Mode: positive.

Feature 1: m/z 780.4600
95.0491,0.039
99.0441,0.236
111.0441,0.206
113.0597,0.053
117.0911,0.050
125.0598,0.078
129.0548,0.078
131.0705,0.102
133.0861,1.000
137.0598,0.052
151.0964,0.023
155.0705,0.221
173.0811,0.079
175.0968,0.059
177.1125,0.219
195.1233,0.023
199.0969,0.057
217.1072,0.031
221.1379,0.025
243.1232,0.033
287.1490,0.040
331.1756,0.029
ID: Low-mass fragments fit 173.0811 C8H13O4+, 155.0705 C8H11O3+, 133.0861 C6H13O3+, 131.0705 C6H11O3+, 129.0548 C6H9O3+, 125.0598 C7H9O2+, 113.0597 C6H9O2+, 111.0441 C6H7O2+, 99.0441 C5H7O2+. No confident formula. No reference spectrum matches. RT 141 s.

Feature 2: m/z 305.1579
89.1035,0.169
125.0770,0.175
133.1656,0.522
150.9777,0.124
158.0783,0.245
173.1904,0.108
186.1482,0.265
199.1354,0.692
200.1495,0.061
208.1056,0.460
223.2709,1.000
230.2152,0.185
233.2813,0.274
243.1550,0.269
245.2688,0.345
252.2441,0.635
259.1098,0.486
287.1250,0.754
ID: The ion is C12H26NaO7+. This ion alone may not settle the call. Much of the strong signal is not assigned to this ion. RT 149 s.

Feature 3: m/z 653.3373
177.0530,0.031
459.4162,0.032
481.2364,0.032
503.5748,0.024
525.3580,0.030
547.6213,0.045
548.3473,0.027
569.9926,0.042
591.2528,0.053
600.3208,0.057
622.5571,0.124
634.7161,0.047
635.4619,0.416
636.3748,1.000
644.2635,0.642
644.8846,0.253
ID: Best ion formula, uncertain: C28H54NaO15+. This ion alone may not settle the call. RT 152 s.

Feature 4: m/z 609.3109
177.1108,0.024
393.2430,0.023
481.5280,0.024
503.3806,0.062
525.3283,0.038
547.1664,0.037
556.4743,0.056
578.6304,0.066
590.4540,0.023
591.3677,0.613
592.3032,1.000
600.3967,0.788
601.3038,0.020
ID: Best ion formula, uncertain: C26H50NaO14+. This ion alone may not settle the call. RT 152 s.

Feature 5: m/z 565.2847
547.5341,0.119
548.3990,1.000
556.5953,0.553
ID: Best ion formula, uncertain: C24H46NaO13+. This ion alone may not settle the call. Much of the strong signal is not assigned to this ion. RT 155 s.

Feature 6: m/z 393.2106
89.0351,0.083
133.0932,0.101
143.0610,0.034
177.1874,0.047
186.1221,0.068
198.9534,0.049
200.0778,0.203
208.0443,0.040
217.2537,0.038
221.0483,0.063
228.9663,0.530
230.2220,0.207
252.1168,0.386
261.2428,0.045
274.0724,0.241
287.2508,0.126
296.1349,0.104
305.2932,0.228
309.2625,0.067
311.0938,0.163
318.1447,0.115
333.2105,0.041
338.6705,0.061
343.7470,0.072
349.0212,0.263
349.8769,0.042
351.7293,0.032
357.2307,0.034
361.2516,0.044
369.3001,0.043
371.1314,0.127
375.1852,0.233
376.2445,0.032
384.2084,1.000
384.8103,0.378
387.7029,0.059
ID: Best ion formula, uncertain: C16H34NaO9+. This ion alone may not settle the call. Much of the strong signal is not assigned to this ion. RT 155 s.

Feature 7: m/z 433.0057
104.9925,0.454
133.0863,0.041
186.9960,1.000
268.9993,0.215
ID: Probably not a sample metabolite as such: salt cluster ion, C10H15O10Na6+. (p = 0.87). RT 156 s.

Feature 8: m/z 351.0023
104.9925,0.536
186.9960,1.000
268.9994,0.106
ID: Probably not a sample metabolite as such: salt cluster ion, C8H12O8Na5+. (p = 0.97). RT 157 s.

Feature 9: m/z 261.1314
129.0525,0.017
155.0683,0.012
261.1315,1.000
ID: Best ion formula, uncertain: C10H22NaO6+. (p = 0.81). RT 159 s.
Peak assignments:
- m/z 261.1315 precursor
- m/z 155.0683 C6H12NaO3+
- m/z 129.0525 C4H10NaO3+

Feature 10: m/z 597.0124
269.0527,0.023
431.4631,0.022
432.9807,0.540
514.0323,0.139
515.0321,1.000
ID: Probably not a sample metabolite as such: salt cluster ion, C14H21O14Na8+. This scan alone may not settle the call. (p = 0.92). RT 160 s.

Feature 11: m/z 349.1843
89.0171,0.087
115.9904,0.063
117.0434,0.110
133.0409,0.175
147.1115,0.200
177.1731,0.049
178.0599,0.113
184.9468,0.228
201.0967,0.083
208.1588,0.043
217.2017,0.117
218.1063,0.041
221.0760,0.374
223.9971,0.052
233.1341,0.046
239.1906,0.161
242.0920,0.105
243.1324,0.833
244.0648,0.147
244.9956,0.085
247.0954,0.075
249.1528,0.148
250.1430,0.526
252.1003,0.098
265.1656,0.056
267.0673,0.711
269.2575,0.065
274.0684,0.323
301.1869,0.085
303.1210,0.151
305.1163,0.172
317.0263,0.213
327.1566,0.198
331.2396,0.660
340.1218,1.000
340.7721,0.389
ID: Best ion formula, uncertain: C14H30NaO8+. This ion alone may not settle the call. Much of the strong signal is not assigned to this ion. RT 161 s.

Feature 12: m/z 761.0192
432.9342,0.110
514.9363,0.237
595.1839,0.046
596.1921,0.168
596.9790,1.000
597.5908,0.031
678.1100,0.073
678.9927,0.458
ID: Probably not a sample metabolite as such: salt cluster ion, C18H27O18Na10+. This scan alone may not settle the call. (p = 0.83). RT 162 s.

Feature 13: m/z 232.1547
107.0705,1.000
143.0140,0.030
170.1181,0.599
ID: Best ion formula, uncertain: C11H22NO4+. (p = 0.64). RT 165 s.
Peak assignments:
- m/z 170.1181 C9H16NO2+ (C2H6O2 lost)
- m/z 107.0705 C4H11O3+

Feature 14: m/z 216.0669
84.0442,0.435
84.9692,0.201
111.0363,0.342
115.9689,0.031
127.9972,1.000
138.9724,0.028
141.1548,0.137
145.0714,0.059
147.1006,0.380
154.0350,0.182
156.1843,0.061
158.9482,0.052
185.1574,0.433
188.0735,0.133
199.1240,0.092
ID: The ion is C7H15NNaO3S+. This scan alone may not settle the call. Much of the strong signal is not assigned to this ion. RT 168 s.

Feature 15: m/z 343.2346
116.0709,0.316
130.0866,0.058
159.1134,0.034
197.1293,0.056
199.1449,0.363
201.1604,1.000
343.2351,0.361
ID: Candidate ion formulas, none certain: C16H31N4O4+ 0.83. The first would be C16H30N4O4 as [M+H]+. If C16H31N4O4+: peaks explained: 201.1604 C10H21N2O2+, 199.1449 C10H19N2O2+, 197.1293 C10H17N2O2+, 130.0866 C6H12NO2+, 116.0709 C5H10NO2+. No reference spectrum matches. RT 169 s.

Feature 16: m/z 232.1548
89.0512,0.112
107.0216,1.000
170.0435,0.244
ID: Best ion formula, uncertain: C11H22NO4+. (p = 0.58). RT 174 s.

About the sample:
Organism or sample type: Homo sapiens
Instrument: LTQ Orbitrap Velos
Strain: HEK293T-ACE2
Material: cells
Treatment: mock infection
Dataset: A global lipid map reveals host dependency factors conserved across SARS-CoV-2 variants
